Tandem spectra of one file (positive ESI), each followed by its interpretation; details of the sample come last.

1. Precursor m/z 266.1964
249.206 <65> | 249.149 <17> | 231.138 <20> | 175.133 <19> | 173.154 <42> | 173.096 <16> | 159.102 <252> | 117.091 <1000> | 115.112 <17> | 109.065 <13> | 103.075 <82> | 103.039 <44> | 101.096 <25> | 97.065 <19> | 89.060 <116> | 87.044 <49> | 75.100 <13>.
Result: Candidate ion formulas, none certain: C12H28NO5+, score 0.71. Assuming C12H28NO5+: peaks explained: 173.154 C10H21O2+, 117.091 C6H13O2+, 103.075 C5H11O2+, 103.039 C4H7O3+, 89.060 C4H9O2+, 87.044 C4H7O2+. RT 485 s.

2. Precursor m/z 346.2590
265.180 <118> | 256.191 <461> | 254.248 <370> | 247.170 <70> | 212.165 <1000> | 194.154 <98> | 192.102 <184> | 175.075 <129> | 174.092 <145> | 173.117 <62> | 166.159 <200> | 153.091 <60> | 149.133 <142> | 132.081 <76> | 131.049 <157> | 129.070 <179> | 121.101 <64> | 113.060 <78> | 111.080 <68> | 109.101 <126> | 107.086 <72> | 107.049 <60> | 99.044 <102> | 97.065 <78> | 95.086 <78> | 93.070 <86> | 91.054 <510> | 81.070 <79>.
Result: Best ion formula, uncertain: C18H36NO5+. RT 526 s.
Peaks:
81.070: C6H9+
91.054: C7H7+
93.070: C7H9+
95.086: C7H11+
97.065: C6H9O+
99.044: C5H7O2+
107.049: C7H7O+
107.086: C8H11+
109.101: C8H13+
111.080: C7H11O+
113.060: C6H9O2+
121.101: C9H13+
129.070: C10H9+
131.049: C9H7O+
132.081: C9H10N+
149.133: C11H17+
153.091: C9H13O2+
166.159: C11H20N+
173.117: C9H17O3+
174.092: C11H12NO+
175.075: C11H11O2+
212.165: C12H22NO2+
247.170: C16H23O2+
254.248: C16H32NO+
256.191: C14H26NO3+
265.180: C16H25O3+

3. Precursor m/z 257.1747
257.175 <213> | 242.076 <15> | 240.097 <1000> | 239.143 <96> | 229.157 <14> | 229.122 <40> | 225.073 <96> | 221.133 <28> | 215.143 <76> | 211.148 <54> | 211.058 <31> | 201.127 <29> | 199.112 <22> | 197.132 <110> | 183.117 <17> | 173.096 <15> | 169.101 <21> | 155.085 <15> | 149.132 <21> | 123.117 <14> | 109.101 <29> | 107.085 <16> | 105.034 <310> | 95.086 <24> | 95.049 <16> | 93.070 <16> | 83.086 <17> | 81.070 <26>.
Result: Best ion formula, uncertain: C14H25O4+. RT 586 s.

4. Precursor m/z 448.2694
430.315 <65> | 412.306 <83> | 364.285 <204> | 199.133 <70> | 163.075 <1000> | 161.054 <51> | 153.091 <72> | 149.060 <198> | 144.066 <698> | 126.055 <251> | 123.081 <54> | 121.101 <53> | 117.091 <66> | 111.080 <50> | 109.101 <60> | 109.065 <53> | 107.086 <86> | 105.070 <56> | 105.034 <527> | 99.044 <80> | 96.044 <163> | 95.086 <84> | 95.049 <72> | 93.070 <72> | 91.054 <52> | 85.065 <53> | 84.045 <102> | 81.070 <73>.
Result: Candidate ion formulas, none certain: C25H38NO6+, score 0.81. Assuming C25H38NO6+: main product ions: 364.285 C22H38NO3+, 199.133 C11H19O3+, 163.075 C10H11O2+, 153.091 C9H13O2+, 149.060 C9H9O2+, 123.081 C8H11O+, 121.101 C9H13+, 117.091 C6H13O2+, 111.080 C7H11O+, 109.101 C8H13+, 109.065 C7H9O+, 107.086 C8H11+, 105.070 C8H9+, 105.034 C7H5O+, 99.044 C5H7O2+, 95.086 C7H11+, 95.049 C6H7O+, 93.070 C7H9+, 91.054 C7H7+, 85.065 C5H9O+, 81.070 C6H9+. RT 606 s.

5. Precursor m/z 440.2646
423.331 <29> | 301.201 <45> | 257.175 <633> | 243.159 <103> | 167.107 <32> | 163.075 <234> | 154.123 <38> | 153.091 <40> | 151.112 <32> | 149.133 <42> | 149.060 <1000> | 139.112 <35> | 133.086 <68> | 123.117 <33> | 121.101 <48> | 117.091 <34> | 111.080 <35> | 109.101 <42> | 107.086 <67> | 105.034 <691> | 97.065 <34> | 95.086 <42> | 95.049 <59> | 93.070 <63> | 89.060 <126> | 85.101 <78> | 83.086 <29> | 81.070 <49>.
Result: C23H38NO7+; most likely C23H34O7 as [M+NH4]+. No structure assigned. This scan alone may not settle the call. RT 614 s.
Peaks:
81.070: C6H9+
85.101: C6H13+
89.060: C4H9O2+
93.070: C7H9+
95.049: C6H7O+
95.086: C7H11+
105.034: C7H5O+
107.086: C8H11+
109.101: C8H13+
121.101: C9H13+
133.086: C6H13O3+
149.060: C9H9O2+
149.133: C11H17+
163.075: C10H11O2+
243.159: C13H23O4+
257.175: C14H25O4+
301.201: C16H29O5+

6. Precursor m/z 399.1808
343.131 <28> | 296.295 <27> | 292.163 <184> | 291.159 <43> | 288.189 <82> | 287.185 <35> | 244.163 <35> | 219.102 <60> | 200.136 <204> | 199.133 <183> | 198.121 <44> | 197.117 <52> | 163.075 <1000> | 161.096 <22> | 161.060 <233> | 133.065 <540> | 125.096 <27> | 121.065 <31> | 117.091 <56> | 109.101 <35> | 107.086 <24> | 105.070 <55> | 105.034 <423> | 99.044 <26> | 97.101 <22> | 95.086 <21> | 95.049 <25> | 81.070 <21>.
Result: C23H27O6+; most likely C23H26O6 as [M+H]+. No structure assigned. RT 622 s.
Peaks:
105.034: C7H5O+
105.070: C8H9+
117.091: C6H13O2+
133.065: C9H9O+
161.060: C10H9O2+
163.075: C10H11O2+
197.117: C11H17O3+
199.133: C11H19O3+
219.102: C13H15O3+
291.159: C17H23O4+

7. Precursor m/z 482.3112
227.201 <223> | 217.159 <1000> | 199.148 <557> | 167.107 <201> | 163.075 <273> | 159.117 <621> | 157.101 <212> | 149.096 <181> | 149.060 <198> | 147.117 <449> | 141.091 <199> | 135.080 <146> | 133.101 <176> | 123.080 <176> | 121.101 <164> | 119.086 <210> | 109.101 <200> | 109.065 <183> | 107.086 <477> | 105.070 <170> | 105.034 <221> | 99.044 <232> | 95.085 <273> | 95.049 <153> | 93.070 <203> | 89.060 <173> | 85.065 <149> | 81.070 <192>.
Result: C26H44NO7+; most likely C26H40O7 as [M+NH4]+. No structure assigned. This scan alone may not settle the call. RT 626 s.
Peaks:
81.070: C6H9+
85.065: C5H9O+
93.070: C7H9+
95.049: C6H7O+
95.085: C7H11+
99.044: C5H7O2+
105.034: C7H5O+
105.070: C8H9+
107.086: C8H11+
109.065: C7H9O+
109.101: C8H13+
119.086: C9H11+
121.101: C9H13+
123.080: C8H11O+
133.101: C10H13+
135.080: C9H11O+
141.091: C8H13O2+
147.117: C11H15+
149.060: C9H9O2+
149.096: C10H13O+
157.101: C12H13+
159.117: C12H15+
163.075: C10H11O2+
167.107: C10H15O2+
199.148: C15H19+
217.159: C15H21O+
227.201: C14H27O2+

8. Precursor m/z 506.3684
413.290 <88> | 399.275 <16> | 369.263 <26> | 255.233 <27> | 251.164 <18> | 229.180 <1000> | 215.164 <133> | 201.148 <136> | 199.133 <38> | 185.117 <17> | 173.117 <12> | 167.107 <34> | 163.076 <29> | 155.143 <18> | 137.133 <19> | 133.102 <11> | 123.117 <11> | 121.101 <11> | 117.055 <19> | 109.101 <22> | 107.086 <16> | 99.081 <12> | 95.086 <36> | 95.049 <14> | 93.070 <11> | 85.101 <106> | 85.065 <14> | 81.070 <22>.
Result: Best ion formula, uncertain: C26H52NO8+. This ion alone may not settle the call. RT 662 s.
Peaks:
85.101: C6H13+
201.148: C11H21O3+
215.164: C12H23O3+
229.180: C13H25O3+
413.290: C23H41O6+

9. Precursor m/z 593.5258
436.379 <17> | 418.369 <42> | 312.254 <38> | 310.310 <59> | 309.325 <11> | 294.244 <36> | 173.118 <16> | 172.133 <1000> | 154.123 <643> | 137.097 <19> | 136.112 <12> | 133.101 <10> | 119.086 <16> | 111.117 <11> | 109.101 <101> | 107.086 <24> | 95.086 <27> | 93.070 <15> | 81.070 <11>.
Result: Candidate ion formulas, none certain: C36H69N2O4+, score 0.85. Assuming C36H69N2O4+: fragments: 418.369 C27H48NO2+, 310.310 C20H40NO+, 172.133 C9H18NO2+, 154.123 C9H16NO+, 109.101 C8H13+. RT 734 s.

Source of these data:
Source given for the study: environmental samples
Mass spectrometer: Q Exactive
Preparation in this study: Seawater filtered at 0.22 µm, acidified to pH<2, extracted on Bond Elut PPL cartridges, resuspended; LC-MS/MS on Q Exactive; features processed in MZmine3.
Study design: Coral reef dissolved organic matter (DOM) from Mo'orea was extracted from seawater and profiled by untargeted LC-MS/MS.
Material: seawater DOM (PPL extract)
Method: Q Exactive LC-MS/MS, PPL extract
Setting: coral reef, Mo'orea
Project: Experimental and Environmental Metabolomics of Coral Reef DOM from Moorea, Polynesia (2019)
